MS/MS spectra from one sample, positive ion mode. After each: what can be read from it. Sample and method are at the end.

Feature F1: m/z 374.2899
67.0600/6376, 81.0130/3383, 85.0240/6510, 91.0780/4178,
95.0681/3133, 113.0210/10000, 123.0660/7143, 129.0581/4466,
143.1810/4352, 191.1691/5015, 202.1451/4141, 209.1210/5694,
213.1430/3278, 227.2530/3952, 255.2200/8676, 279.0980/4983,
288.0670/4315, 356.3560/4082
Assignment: Unassigned. RT = 842 s

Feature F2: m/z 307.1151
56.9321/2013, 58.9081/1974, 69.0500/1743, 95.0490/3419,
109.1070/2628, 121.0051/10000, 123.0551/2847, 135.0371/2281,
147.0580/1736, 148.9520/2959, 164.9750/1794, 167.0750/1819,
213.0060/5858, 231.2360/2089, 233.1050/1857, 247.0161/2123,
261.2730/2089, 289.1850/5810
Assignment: Tentative composition C14H20NaO6+. RT = 843 s

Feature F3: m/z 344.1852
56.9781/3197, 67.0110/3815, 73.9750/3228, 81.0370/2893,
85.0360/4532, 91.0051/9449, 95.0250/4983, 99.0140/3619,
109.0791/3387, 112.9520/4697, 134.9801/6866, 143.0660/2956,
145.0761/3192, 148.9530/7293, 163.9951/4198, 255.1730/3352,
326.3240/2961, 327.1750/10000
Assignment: Tentative composition C20H26NO4+. Much of the strong signal is not assigned to this ion. RT = 845 s

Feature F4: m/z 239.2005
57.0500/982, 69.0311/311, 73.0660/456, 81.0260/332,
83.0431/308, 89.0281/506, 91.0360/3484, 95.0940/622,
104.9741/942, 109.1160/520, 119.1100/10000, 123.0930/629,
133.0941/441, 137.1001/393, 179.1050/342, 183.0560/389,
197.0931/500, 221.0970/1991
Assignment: Tentative composition C15H27O2+. Much of the strong signal is not assigned to this ion. RT = 847 s

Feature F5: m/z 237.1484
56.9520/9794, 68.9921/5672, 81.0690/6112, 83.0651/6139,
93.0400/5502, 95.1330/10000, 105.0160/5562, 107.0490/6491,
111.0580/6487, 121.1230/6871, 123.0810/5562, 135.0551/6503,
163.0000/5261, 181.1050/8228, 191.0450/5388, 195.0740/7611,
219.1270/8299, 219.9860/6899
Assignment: Tentative composition C14H21O3+. Much of the strong signal is not assigned to this ion. RT = 847 s

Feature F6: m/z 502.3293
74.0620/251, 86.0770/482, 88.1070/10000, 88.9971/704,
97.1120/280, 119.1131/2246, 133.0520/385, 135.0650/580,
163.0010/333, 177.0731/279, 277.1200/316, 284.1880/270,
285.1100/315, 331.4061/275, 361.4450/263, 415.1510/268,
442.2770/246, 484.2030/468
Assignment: Tentative composition C26H49NO6P+. This ion alone may not settle the call. Much of the strong signal is not assigned to this ion. RT = 847 s

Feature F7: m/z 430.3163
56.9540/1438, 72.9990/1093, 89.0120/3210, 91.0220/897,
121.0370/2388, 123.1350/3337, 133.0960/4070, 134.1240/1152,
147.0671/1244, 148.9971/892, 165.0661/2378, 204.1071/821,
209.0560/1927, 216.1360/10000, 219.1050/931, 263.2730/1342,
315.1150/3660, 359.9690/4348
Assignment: Tentative composition C23H44NO6+. A better scan would help confirm this. RT = 848 s

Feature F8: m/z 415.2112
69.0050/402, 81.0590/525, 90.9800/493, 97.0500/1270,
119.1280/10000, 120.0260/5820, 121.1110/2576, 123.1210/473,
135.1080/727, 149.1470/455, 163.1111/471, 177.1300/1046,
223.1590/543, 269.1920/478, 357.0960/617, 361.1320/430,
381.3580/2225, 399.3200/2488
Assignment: Tentative composition C24H31O6+. A better scan would help confirm this. Much of the strong signal is not assigned to this ion. RT = 855 s

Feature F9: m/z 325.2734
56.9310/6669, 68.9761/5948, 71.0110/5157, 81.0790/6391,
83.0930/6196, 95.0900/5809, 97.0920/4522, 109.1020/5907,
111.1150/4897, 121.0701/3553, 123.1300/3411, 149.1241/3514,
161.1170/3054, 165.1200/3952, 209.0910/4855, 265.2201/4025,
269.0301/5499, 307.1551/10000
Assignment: Tentative composition C20H37O3+. This spectrum alone may not be enough to confirm it. Much of the strong signal is not assigned to this ion. RT = 856 s

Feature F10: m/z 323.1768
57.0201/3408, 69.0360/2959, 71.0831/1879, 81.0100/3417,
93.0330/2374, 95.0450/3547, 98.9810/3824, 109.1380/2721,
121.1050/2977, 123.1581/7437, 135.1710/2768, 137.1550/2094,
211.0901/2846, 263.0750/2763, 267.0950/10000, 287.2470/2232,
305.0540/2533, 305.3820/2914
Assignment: Unassigned. RT = 856 s

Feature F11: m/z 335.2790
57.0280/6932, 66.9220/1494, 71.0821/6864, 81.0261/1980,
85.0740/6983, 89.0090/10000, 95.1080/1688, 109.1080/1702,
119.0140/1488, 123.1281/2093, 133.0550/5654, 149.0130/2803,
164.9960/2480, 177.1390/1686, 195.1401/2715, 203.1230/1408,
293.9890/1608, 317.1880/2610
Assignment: Tentative composition C18H39O5+. A better scan would help confirm this. RT = 856 s

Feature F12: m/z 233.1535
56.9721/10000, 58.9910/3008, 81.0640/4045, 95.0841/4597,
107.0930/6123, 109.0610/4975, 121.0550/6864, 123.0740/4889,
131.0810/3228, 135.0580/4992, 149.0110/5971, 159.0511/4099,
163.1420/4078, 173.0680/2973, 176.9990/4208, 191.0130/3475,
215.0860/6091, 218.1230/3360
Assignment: Unknown. RT = 857 s

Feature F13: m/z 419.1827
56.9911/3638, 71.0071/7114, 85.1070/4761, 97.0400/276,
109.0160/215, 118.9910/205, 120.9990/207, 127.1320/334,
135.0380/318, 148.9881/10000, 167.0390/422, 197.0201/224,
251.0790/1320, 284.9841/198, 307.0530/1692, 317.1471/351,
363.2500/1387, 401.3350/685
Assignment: Tentative composition C24H28NaO5+. This ion alone may not settle the call. Much of the strong signal is not assigned to this ion. RT = 858 s

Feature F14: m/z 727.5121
88.0481/1093, 149.1031/365, 155.0090/313, 183.9980/428,
273.3021/264, 301.2160/589 <C20H29O2+>, 350.3820/317, 447.2971/265,
449.0251/288, 449.4350/10000 <C30H57O2+>, 450.1230/306, 465.4911/285,
491.0861/327, 574.2620/324, 586.3430/364, 630.8070/267,
667.2661/588, 691.3331/367
Assignment: Tentative composition C42H72NaO8+. Confidence 0.54. RT = 859 s

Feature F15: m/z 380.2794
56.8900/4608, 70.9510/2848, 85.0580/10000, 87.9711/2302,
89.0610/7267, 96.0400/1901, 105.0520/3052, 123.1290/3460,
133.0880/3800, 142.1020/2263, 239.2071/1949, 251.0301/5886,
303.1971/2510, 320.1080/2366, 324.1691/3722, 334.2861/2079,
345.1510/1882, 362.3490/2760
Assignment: Tentative composition C22H38NO4+. RT = 862 s

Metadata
Species: Homo sapiens
Mass spectrometer: Orbitrap Eclipse
Preparation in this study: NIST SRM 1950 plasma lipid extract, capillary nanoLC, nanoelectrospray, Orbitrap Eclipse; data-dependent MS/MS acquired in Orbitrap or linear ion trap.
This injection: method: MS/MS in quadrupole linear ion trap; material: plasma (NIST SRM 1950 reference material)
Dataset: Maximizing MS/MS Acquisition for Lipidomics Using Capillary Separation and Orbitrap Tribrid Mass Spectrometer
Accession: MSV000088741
